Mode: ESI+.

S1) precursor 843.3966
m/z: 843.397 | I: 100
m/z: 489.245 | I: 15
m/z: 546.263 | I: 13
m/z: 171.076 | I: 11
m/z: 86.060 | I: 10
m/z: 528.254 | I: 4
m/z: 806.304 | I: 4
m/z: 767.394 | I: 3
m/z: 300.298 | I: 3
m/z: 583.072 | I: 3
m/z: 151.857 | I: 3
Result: Ion formula probably C36H56N10NaO12+. This ion alone may not settle the call. Estimated probability 0.72. RT = 1.8 min.
Peak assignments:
  843.397 C36H56N10NaO12+ precursor
  171.076 C7H11N2O3+
  86.060 C4H8NO+

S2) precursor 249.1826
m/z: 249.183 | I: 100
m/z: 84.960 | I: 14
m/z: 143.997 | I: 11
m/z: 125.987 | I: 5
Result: Composition C14H26NaO2+; not identified further. This ion alone may not settle the call. RT = 4.8 min

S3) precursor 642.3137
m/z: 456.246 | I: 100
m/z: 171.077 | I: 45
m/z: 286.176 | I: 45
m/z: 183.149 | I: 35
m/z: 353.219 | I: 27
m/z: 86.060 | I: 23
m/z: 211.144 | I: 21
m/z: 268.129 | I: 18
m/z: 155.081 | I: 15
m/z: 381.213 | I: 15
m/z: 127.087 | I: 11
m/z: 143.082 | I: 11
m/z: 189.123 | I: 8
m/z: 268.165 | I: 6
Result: By mass alone: 171.077 C7H11N2O3+, 155.081 C7H11N2O2+, 143.082 C6H11N2O2+, 127.087 C6H11N2O+, 86.060 C4H8NO+. Candidate ion formulas, none certain: C32H44N5O9+ (100% of fragment height). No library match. RT = 1.8 min

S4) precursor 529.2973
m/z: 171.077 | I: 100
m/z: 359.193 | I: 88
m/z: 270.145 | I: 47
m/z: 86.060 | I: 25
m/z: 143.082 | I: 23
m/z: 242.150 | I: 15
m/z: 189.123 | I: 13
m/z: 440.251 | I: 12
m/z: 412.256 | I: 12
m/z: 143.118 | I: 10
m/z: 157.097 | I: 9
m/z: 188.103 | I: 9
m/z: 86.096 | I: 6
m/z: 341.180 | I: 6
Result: Ion C23H41N6O8+, likely [M+H]+ of C23H40N6O8; structure open. Class: Carboxylic acids and derivatives. Estimated probability 0.88. RT = 2.0 min.
Peak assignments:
  440.251 C20H34N5O6+ (loss of C3H7NO2)
  412.256 C19H34N5O5+ (loss of C4H7NO3)
  359.193 C15H27N4O6+ (loss of C8H14N2O2)
  270.145 C12H20N3O4+
  242.150 C11H20N3O3+
  189.123 C8H17N2O3+
  188.103 C7H14N3O3+
  171.077 C7H11N2O3+
  157.097 C7H13N2O2+
  143.118 C7H15N2O+
  143.082 C6H11N2O2+
  86.096 C5H12N+
  86.060 C4H8NO+

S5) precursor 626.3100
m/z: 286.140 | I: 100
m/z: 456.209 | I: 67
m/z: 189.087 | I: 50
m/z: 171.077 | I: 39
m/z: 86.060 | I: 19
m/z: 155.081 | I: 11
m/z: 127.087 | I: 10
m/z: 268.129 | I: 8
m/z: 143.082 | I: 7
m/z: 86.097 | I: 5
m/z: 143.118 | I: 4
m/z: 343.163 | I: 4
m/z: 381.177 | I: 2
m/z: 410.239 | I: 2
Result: By mass alone: 171.077 C7H11N2O3+, 155.081 C7H11N2O2+, 143.082 C6H11N2O2+, 127.087 C6H11N2O+, 86.097 C5H12N+, 86.060 C4H8NO+. Formula: undetermined. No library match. RT = 1.6 min

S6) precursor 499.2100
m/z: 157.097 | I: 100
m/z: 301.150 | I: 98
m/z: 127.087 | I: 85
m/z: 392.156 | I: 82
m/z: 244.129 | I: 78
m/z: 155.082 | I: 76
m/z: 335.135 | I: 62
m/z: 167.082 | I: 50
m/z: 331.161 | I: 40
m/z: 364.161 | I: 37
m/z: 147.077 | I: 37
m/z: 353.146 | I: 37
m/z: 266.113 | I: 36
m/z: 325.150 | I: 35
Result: By mass alone: 167.082 C8H11N2O2+, 157.097 C7H13N2O2+, 155.082 C7H11N2O2+, 147.077 C5H11N2O3+, 127.087 C6H11N2O+. Formula: undetermined. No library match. RT = 0.7 min

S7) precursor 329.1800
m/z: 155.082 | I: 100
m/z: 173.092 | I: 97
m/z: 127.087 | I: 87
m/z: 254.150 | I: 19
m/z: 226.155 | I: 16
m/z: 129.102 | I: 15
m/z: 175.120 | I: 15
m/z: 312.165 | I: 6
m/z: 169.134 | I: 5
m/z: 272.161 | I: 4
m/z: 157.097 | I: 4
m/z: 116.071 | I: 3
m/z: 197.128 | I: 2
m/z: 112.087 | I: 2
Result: By mass alone: 173.092 C7H13N2O3+, 129.102 C6H13N2O+, 127.087 C6H11N2O+. Formula: undetermined. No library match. RT = 0.5 min

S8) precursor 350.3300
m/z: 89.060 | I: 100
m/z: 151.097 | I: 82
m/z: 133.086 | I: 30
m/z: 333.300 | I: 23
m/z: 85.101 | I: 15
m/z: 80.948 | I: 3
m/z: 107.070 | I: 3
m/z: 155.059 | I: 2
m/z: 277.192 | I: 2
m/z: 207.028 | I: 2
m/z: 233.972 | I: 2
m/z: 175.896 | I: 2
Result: By mass alone: 133.086 C6H13O3+, 89.060 C4H9O2+, 85.101 C6H13+. Often a marker: 133.086 (polyethylene glycol unit), 89.060 (polyethylene glycol unit); isomers are possible. Formula: undetermined. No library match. RT = 5.6 min

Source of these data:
The study covers: Pseudomonas, Bacillus
Acquired on: Q Exactive
Preparation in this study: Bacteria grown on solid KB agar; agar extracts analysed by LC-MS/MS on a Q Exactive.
This injection: time: 24 h
Data set: Pseud Bac interaction
Keywords: Bacterial interactions
Accession: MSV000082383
